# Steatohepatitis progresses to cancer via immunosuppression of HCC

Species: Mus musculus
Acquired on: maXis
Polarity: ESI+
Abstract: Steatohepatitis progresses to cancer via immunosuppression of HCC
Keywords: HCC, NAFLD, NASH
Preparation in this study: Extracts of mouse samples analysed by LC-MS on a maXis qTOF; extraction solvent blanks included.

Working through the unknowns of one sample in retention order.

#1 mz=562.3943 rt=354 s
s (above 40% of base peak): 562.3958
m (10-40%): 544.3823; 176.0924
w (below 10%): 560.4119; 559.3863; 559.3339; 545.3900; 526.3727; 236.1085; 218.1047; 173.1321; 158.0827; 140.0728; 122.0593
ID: Precursor loses H2O to 544.3823, 2 H2O to 526.3727. No confident formula. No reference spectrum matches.

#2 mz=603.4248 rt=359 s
s (above 40% of base peak): 457.3675 [C30H49O3+ (C6H10O4 lost)]; 439.3581 [C30H47O2+ (C6H12O5 lost)]
m (10-40%): 603.4260 [precursor]; 458.3732; 440.3624; 421.3460 [C30H45O+ (C6H14O6 lost)]; 201.1642 [C15H21+]; 149.1332 [C11H17+]; 147.0657 [C6H11O4+]; 129.0542 [C6H9O3+]; 85.0283 [C4H5O2+]
w (below 10%): 423.3623 [C30H47O+ (C6H12O6 lost)]; 219.1766; 133.1010 [C10H13+]
ID: C36H59O7+; most likely C36H58O7 as [M+H]+. No structure assigned. Class: Prenol lipids.

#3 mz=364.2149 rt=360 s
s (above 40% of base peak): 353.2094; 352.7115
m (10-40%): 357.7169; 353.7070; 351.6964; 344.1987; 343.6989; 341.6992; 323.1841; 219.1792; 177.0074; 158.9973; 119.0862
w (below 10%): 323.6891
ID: By mass alone: 119.0862 C9H11+. No confident formula. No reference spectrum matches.
